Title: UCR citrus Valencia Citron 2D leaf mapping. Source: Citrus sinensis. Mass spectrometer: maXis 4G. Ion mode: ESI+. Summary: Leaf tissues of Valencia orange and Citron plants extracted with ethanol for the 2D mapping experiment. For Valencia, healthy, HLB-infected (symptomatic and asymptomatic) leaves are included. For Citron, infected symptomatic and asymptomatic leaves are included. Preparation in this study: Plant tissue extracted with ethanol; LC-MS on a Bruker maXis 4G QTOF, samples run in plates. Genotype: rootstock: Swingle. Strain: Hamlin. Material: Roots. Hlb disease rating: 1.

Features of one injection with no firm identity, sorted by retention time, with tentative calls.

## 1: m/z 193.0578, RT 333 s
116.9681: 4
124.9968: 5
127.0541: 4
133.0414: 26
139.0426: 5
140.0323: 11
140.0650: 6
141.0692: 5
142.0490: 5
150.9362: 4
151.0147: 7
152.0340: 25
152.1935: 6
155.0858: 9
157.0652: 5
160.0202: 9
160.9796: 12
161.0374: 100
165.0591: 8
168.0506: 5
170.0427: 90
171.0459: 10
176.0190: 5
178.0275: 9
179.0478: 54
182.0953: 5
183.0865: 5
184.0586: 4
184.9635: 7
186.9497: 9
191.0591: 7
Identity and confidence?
Reads as calcium adduct ion (CaC6H17O2S+). (p = 0.59)

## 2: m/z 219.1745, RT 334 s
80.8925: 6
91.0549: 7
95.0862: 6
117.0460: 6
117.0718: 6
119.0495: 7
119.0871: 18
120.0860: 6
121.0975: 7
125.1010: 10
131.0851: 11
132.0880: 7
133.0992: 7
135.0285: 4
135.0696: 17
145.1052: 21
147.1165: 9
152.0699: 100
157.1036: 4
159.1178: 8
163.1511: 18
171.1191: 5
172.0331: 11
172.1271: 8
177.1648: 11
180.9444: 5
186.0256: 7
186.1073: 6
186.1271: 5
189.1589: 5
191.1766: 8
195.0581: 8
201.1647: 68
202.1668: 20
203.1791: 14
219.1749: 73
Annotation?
Ion formula C15H23O+; adduct and structure open.

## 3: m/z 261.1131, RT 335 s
95.0800: 3
119.0487: 3 "C8H7O+"
121.0679: 3
144.0852: 3
145.0272: 3 "C9H5O2+"
149.9751: 5
161.0602: 3 "C10H9O2+"
162.0236: 3
175.0377: 31 "C10H7O3+"
177.0558: 6 "C10H9O3+"
190.0208: 7
191.0337: 9 "C10H7O4+"
198.9582: 3
199.0524: 3
199.0720: 4
201.0572: 5
203.0330: 5 "C11H7O4+"
204.9919: 4
205.0495: 50 "C11H9O4+"
206.0529: 7
214.0582: 5
215.0249: 3
217.0786: 3
226.0665: 3
227.0760: 8
227.2038: 3
228.0734: 9
230.0150: 5
243.0611: 4
245.0807: 5 "C14H13O4+"
245.1143: 3
246.0691: 3
249.0189: 4
254.9561: 3
259.0965: 12
261.1114: 100 "precursor"
Annotation?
Ion C15H17O4+, likely [M+H]+ of C15H16O4; structure open. (p = 0.78).
Candidates for C15H16O4 [M+H]+, with the chance of each: 5-hydroxy-8-methoxy-3-(1-pentenyl)isocoumarin, CCCC=Cc1cc2c(O)ccc(OC)c2c(=O)o1 (14%); 8-hydroxy-5-methoxy-3-(1-pentenyl)isocoumarin, CCCC=Cc1cc2c(OC)ccc(O)c2c(=O)o1 (12%); Kanzonol Q, COc1c2c(cc3oc(=O)ccc13)OC(C)(C)CC2 (9%); 5-hydroxy-7-methoxy-6-(3-methylbut-2-enyl)chromen-2-one, COc1cc2oc(=O)ccc2c(O)c1CC=C(C)C (6%); not listed (59%)

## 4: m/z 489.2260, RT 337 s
205.1019: 1
229.0873: 2 "C14H13O3+"
242.1218: 1
251.0695: 2
259.0964: 3
260.1009: 1
261.1086: 1 "C13H18NaO4+"
264.1014: 19
265.0978: 2
269.0821: 1 "C16H13O4+"
282.1085: 4
283.1184: 1 "C14H19O6+"
305.1198: 1
361.2379: 1
373.1783: 3
374.1853: 1
377.2502: 1
378.2516: 1
379.2547: 1
384.1419: 1
396.2635: 1
399.2324: 1
401.2476: 10
402.2509: 2
403.2505: 1
414.2694: 1
419.2615: 1
427.2225: 2 "C27H32NaO3+"
445.2374: 13 "C27H34NaO4+"
446.2448: 4
447.2432: 1
469.2532: 1
486.2719: 1
486.3297: 1
487.3502: 1
489.2256: 100 "precursor"
Identity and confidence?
Ion C28H34NaO6+, likely [M+Na]+ of C28H34O6; structure open. This scan alone may not settle the call. (p = 0.81)

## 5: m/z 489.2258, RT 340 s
167.0818: 1
171.0855: 1
194.1020: 1
197.1339: 1 "C15H17+"
229.0854: 2
244.0769: 1
251.0713: 1 "C16H11O3+"
259.0956: 3
260.0957: 1
261.1827: 4 "C15H26NaO2+"
262.1892: 1
264.1020: 1
279.1742: 1
289.1912: 1
327.1784: 1
329.1887: 1
361.2508: 1
367.1515: 1
369.2315: 1
373.1336: 1
373.1755: 3 "C23H26NaO3+"
374.1832: 1
379.2580: 1
401.2445: 6
402.2524: 2
407.8719: 1
423.2447: 1
427.2228: 2 "C27H32NaO3+"
445.2355: 15 "C27H34NaO4+"
446.2369: 2
447.2333: 1
469.2585: 1
483.3621: 1
486.2767: 1
486.3224: 1
489.2261: 100 "precursor"
What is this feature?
Ion C28H34NaO6+, likely [M+Na]+ of C28H34O6; structure open. (p = 0.83)

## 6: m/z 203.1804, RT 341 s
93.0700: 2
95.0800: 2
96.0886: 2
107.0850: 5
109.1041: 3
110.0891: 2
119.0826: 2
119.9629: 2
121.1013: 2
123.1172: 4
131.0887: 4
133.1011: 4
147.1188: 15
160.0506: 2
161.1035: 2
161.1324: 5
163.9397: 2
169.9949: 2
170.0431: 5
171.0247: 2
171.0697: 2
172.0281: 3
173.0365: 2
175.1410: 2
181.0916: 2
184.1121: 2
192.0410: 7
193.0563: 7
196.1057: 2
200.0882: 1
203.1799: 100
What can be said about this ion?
Ion formula probably C15H23+.

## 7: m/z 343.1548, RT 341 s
105.0702: 8 "C8H9+"
116.0630: 8
133.0682: 12
161.0609: 42 "C10H9O2+"
162.0652: 8
167.0892: 8
175.0766: 29 "C11H11O2+"
195.0794: 11 "C14H11O+"
218.0664: 12
219.2520: 9
221.0611: 24
222.0634: 15
223.0581: 7
233.0894: 9
240.1157: 7
244.1683: 8
249.1169: 8
250.0628: 10
251.0723: 13
251.7699: 8
257.1615: 9
263.0716: 8 "C17H11O3+"
265.0855: 23 "C17H13O3+"
265.1299: 24
278.1178: 8
283.1418: 11
288.1003: 8
298.8818: 8
311.1288: 100 "C19H19O4+"
312.0997: 15
317.0794: 10
320.6553: 9
326.1518: 9
327.1306: 14
341.1174: 7
343.1559: 88 "precursor"
Which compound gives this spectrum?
Ion formula probably C20H23O5+. (p = 0.79)

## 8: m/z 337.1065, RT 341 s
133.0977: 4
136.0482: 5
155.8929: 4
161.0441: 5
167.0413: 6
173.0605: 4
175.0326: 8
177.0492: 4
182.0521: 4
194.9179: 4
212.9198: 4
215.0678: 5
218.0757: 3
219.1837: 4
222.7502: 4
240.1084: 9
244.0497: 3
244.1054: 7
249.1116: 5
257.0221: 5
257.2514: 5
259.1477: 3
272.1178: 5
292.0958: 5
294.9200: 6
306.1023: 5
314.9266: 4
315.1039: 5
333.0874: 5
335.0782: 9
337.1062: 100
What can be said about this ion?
Ion formula probably C18H18NaO5+. This ion alone may not settle the call.

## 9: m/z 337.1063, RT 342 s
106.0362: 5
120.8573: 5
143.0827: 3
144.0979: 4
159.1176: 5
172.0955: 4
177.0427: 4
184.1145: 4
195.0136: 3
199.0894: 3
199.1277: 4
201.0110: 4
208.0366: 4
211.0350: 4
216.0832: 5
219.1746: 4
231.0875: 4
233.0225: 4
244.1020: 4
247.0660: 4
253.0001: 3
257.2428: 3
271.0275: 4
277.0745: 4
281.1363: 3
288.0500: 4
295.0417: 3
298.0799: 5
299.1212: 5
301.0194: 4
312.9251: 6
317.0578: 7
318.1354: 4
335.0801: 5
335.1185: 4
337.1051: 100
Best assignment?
Ion formula C18H18NaO5+; adduct and structure open. This ion alone may not settle the call.

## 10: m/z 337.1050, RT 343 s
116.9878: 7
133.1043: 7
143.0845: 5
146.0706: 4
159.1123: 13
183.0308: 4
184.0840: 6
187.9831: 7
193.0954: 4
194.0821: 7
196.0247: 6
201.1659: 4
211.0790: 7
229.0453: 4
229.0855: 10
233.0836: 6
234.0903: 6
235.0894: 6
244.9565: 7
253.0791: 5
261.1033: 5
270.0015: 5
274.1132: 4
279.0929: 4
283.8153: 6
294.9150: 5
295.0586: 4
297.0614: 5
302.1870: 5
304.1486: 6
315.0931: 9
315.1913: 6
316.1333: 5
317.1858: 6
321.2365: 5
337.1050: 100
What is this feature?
Ion formula C18H18NaO5+; adduct and structure open. This ion alone may not settle the call.

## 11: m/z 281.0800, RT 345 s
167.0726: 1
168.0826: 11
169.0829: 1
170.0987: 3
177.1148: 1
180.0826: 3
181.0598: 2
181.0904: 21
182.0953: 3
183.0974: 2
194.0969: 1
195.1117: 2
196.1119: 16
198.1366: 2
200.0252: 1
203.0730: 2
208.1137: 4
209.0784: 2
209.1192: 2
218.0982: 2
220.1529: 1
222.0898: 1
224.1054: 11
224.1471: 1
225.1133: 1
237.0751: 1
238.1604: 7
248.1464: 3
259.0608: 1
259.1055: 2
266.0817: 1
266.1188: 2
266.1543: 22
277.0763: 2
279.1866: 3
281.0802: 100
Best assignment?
Ion formula probably C15H14NaO4+. This scan alone may not settle the call.

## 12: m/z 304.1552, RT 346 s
201.0565: 2
213.0571: 2
227.0691: 6 "C14H11O3+"
229.0477: 12
230.0563: 3
237.1140: 3
243.0613: 4
244.0714: 4
258.0795: 5
259.0558: 2
259.0983: 100 "C15H15O4+"
260.0992: 12
266.0531: 4
269.0692: 3
272.0709: 6
281.0759: 18
287.0758: 3
290.0820: 41
291.0855: 2
293.0874: 2
302.0995: 7
What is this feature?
Ion formula probably C17H22NO4+. (p = 0.73)

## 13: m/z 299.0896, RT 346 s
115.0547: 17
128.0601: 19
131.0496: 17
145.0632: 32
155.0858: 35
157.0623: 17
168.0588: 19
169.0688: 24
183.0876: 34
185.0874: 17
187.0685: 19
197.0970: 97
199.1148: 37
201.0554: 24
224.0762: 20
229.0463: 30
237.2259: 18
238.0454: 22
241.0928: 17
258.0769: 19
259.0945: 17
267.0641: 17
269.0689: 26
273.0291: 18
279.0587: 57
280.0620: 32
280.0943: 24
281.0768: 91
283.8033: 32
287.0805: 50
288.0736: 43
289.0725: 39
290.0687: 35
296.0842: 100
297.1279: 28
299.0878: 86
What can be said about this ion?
Ion formula probably C15H16NaO5+. Much of the strong signal is not assigned to this ion.

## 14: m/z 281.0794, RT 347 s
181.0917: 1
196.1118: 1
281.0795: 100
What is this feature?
Ion formula probably C15H14NaO4+. This scan alone may not settle the call.

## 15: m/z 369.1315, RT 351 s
84.9605: 1
137.0588: 1
147.0296: 1 "C5H7O5+"
175.0407: 2 "C10H7O3+"
178.0454: 1
181.0964: 4
186.9229: 1
187.0399: 1 "C11H7O3+"
196.1155: 4
203.0715: 3 "C12H11O3+"
211.0734: 1 "C12H12NaO2+"
219.1812: 1
229.0851: 1
230.0898: 1
255.0826: 1 "C10H16NaO6+"
266.1527: 1
267.0187: 1
267.0617: 15 "C14H12NaO4+"
275.0775: 1
285.0259: 1
285.0753: 14
286.0845: 1
287.0833: 1
288.1006: 1
298.0682: 1
300.0931: 1
309.1697: 1
310.1226: 1
316.9130: 1
328.1261: 2
338.1644: 1
339.1115: 1
340.1152: 1
356.1088: 3
363.0911: 2
369.1305: 100 "precursor"
What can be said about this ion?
Ion formula probably C19H22NaO6+. (p = 0.81)

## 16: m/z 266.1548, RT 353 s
105.0702: 5 "C8H9+"
131.0494: 40 "C9H7O+"
132.0536: 3
133.0559: 1
136.1136: 4 "C9H14N+"
162.0918: 3 "C10H12NO+"
163.0900: 1
167.0764: 1
181.0936: 1
196.1168: 3
224.1083: 2
238.1520: 1
257.0766: 1
266.1547: 100 "precursor"
Best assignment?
Ion formula C18H20NO+; adduct and structure open. This scan alone may not settle the call. (p = 0.96)
